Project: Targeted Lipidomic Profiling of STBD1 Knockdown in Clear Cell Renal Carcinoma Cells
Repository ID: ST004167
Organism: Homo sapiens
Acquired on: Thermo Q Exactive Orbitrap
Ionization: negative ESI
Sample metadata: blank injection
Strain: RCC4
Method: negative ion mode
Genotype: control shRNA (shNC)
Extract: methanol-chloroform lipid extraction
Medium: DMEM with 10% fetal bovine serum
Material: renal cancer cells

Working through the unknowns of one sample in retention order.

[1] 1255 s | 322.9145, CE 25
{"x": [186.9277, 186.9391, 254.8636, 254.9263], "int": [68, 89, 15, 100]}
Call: Reads as salt cluster ion (C2H6O7F3Na2K2-). A better scan would help confirm this. Estimated probability 0.95. The spectrum may be mixed.

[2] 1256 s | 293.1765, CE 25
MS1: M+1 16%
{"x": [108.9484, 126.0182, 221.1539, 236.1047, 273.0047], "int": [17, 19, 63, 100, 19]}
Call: The ion is C17H25O4-. A better scan would help confirm this. Estimated probability 0.92.

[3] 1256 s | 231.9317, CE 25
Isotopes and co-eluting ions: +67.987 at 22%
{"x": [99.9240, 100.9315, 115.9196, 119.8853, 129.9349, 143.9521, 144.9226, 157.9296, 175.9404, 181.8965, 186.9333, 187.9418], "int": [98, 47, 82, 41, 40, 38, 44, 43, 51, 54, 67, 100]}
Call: Likely inorganic or metal-containing ion. Estimated probability 0.80.

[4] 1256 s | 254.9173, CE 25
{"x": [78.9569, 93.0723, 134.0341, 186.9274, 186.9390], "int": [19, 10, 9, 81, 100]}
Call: Likely inorganic or metal-containing ion. Estimated probability 0.80. The spectrum may be mixed.

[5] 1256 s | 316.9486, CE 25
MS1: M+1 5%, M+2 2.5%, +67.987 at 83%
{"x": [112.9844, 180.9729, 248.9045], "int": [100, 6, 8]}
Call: Likely inorganic or metal-containing ion. Estimated probability 0.80.

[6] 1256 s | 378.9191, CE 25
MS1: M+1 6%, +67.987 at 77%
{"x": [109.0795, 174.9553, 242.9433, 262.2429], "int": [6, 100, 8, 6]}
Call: Likely inorganic or metal-containing ion. Estimated probability 0.65.

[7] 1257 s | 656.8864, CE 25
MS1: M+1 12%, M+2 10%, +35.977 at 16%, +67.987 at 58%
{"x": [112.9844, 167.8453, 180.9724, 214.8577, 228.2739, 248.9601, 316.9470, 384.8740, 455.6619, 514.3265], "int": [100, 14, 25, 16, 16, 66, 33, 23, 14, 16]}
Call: Likely inorganic or metal-containing ion. Estimated probability 0.80.

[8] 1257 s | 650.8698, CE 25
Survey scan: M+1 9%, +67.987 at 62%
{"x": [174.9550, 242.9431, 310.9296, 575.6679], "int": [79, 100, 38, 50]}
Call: Likely inorganic or metal-containing ion. Estimated probability 0.80.

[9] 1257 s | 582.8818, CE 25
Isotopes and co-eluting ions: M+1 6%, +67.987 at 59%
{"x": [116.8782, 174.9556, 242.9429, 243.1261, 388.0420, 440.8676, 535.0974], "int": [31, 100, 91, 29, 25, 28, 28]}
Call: Likely inorganic or metal-containing ion. Estimated probability 0.65.

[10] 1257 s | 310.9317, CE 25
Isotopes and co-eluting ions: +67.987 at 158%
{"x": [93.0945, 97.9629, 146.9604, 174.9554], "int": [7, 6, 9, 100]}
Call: Likely inorganic or metal-containing ion. Estimated probability 0.65.

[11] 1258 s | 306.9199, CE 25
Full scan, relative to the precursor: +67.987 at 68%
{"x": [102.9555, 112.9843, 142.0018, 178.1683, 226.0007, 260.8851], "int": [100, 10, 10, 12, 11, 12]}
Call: Likely inorganic or metal-containing ion. Estimated probability 0.80.

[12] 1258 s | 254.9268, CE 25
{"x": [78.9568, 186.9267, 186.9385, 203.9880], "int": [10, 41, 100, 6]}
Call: Likely inorganic or metal-containing ion. Estimated probability 0.80. The spectrum may be mixed.

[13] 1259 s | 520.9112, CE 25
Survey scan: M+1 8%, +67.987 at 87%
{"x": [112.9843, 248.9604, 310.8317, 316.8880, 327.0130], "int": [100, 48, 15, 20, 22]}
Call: Likely inorganic or metal-containing ion. Estimated probability 0.65.

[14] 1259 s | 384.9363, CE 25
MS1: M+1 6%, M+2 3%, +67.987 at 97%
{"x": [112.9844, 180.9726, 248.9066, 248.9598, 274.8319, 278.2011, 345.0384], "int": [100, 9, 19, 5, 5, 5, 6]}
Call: Reads as salt cluster ion (C6O6F9Na2-). Estimated probability 0.94.

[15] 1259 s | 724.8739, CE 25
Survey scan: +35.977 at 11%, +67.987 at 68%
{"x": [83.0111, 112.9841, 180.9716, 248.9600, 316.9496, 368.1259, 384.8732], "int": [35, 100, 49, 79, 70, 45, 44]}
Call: Reads as salt cluster ion (C11H7O18F6Na8-). Estimated probability 0.87.

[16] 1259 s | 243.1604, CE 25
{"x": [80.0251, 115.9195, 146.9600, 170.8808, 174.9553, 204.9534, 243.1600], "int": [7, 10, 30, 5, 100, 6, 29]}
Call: Tentative composition C13H23O4-. Much of the strong signal is not assigned to this ion. The spectrum may be mixed.

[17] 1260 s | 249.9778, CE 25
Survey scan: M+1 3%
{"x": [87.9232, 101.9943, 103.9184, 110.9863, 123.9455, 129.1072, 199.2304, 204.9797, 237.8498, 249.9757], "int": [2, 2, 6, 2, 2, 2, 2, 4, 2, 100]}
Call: Likely inorganic or metal-containing ion. Estimated probability 0.65.

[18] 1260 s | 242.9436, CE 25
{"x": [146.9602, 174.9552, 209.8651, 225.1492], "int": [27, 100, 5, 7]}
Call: Likely inorganic or metal-containing ion. A better scan would help confirm this. Estimated probability 0.78. The spectrum may be mixed.

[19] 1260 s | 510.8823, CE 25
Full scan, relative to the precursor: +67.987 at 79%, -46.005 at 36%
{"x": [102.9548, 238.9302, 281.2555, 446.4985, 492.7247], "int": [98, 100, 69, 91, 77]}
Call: Likely inorganic or metal-containing ion. Estimated probability 0.65.

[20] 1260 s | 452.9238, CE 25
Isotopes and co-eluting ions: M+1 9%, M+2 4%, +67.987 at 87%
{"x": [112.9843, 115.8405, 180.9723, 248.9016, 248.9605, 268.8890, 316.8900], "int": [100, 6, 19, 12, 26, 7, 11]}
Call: Likely inorganic or metal-containing ion. Estimated probability 0.80.

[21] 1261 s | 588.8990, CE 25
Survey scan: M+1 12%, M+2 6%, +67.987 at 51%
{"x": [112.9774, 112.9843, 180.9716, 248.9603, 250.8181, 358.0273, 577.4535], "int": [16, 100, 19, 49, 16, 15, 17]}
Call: Likely inorganic or metal-containing ion. Estimated probability 0.80.

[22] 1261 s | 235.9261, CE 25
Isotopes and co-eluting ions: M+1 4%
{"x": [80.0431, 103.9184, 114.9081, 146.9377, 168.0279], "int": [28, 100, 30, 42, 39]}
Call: Likely inorganic or metal-containing ion. Estimated probability 0.65.

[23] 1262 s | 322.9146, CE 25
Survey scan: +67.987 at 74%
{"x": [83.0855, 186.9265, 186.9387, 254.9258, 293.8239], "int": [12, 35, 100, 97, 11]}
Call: Reads as salt cluster ion (C2H6O7F3Na2K2-). A better scan would help confirm this. Estimated probability 0.95.

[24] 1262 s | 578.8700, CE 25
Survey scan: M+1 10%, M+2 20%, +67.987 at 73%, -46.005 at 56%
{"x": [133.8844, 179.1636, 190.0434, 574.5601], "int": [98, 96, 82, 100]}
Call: Likely inorganic or metal-containing ion. A better scan would help confirm this. Estimated probability 0.78.

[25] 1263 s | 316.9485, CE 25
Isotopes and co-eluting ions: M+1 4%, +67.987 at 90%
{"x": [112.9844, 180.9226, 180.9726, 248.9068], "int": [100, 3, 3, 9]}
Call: Likely inorganic or metal-containing ion. Estimated probability 0.80.
